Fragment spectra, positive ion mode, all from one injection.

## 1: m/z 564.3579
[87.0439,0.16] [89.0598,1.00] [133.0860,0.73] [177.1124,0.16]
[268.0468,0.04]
Tentatively dodecaethylene glycol, OCCOCCOCCOCCOCCOCCOCCOCCOCCOCCOCCOCCO (C24H50O13, [M+NH4]+). Likely class: Organooxygen compounds. (p = 0.69). RT 2.1 min.
Chance of each structure for C24H50O13 [M+NH4]+: dodecaethylene glycol, OCCOCCOCCOCCOCCOCCOCCOCCOCCOCCOCCOCCO: 0.69; other: 0.31
Peak assignments: m/z 177.1124 C8H17O4+; m/z 133.0860 C6H13O3+; m/z 89.0598 C4H9O2+; m/z 87.0439 C4H7O2+

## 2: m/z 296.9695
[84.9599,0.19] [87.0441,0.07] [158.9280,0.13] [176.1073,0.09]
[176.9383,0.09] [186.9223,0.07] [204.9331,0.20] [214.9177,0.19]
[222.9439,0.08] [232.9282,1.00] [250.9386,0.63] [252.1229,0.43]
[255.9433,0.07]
Likely inorganic or metal-containing ion. (p = 0.80). RT 2.3 min.

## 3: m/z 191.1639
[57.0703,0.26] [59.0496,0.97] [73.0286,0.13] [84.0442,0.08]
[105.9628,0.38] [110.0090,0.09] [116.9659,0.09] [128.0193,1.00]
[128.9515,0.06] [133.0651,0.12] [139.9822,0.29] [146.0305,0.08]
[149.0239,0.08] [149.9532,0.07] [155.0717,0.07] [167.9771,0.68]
C10H23O3+; most likely C10H22O3 as [M+H]+. No structure assigned. RT 2.9 min.

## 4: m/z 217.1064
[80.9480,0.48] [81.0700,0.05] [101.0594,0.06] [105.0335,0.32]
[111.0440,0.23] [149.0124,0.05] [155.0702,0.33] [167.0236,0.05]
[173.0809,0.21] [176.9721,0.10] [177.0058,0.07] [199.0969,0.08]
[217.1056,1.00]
Best ion formula, uncertain: C10H17O5+. This spectrum alone may not be enough to confirm it. (p = 0.79). RT 3.2 min.
Chance of each structure: Lactone G (AA-DEG), O=C1CCCCC(=O)OCCOCCO1 as [M+H]+: 0.13; bis(2-hydroxyethyl) hexanedioate, O=C(CCCCC(=O)OCCO)OCCO as [M+H-H2O]+: 0.13; 6-[2-(2-hydroxyethoxy)ethoxy]-6-oxohexanoic acid, O=C(O)CCCCC(=O)OCCOCCO as [M+H-H2O]+: 0.06; other: 0.68
Peak assignments: m/z 217.1056 C10H17O5+ precursor; m/z 199.0969 C10H15O4+ (loss of H2O); m/z 173.0809 C8H13O4+ (loss of C2H4O); m/z 155.0702 C8H11O3+ (loss of C2H6O2); m/z 111.0440 C6H7O2+ (loss of C4H10O3); m/z 105.0335 C7H5O+ (loss of C3H12O4); m/z 101.0594 C5H9O2+ (loss of C5H8O3); m/z 81.0700 C6H9+ (loss of C4H8O5)

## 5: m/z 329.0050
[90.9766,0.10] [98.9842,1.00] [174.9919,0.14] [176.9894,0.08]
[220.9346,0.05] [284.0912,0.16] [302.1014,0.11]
Likely inorganic or metal-containing ion. (p = 0.80). RT 3.5 min.

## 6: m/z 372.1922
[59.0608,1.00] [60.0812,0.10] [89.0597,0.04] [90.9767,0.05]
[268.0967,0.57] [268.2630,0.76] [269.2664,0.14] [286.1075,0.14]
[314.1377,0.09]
Fragments with one fitting formula: 60.0812 C3H10N+, 59.0608 C2H7N2+. No formula scored well. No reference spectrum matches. RT 3.7 min.

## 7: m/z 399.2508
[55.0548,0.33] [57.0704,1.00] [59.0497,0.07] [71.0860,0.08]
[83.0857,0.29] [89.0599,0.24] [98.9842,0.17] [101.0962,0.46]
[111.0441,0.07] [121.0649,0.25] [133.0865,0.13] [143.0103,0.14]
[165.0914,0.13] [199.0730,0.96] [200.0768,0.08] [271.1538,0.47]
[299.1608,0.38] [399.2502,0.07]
[M+H]+ of C18H39O7P, probably Tri(butoxyethyl)phosphate, CCCCOCCOP(=O)(OCCOCCCC)OCCOCCCC. (p = 0.83). RT 4.3 min.
Chance of each structure for C18H39O7P [M+H]+: Tri(butoxyethyl)phosphate, CCCCOCCOP(=O)(OCCOCCCC)OCCOCCCC: 0.83; other: 0.17
Peak assignments: m/z 399.2502 C18H40O7P+ precursor; m/z 299.1608 C12H28O6P+ from *OP(=O)(OCCOCCCC)OCCOCCCC; m/z 199.0730 C6H16O5P+; m/z 165.0914 C10H13O2+; m/z 143.0103 C2H8O5P+; m/z 133.0865 C6H13O3+; m/z 121.0649 C8H9O+; m/z 111.0441 C6H7O2+; m/z 101.0962 C6H13O+ from *CCOCCCC; m/z 98.9842 H4O4P+; m/z 89.0599 C4H9O2+; m/z 83.0857 C6H11+; m/z 71.0860 C5H11+; m/z 59.0497 C3H7O+; m/z 57.0704 C4H9+ from *CCCC; m/z 55.0548 C4H7+

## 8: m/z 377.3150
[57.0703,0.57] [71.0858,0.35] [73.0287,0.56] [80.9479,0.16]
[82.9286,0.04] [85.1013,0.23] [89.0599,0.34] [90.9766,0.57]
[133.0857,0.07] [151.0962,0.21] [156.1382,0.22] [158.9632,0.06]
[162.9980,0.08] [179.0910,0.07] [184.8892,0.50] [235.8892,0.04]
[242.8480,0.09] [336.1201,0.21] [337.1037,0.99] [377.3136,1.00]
Fragments with one fitting formula: 89.0599 C4H9O2+, 85.1013 C6H13+, 73.0287 C3H5O2+, 71.0858 C5H11+, 57.0703 C4H9+. No formula scored well. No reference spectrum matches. RT 5.1 min.

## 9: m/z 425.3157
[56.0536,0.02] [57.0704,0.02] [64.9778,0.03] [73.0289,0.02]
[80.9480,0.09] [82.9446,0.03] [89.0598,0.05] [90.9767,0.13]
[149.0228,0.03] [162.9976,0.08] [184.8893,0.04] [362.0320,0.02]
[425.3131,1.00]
Ion formula C25H42N2NaO2+; adduct and structure open. Another ion of the same compound would help confirm this. RT 5.1 min.

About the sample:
Organism: Homo sapiens
MS platform: Q Exactive
Extract: ethanol-water (9:1)
Method: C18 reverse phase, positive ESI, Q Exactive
Keywords: SEED, untargeted metabolomics, fecal
Repository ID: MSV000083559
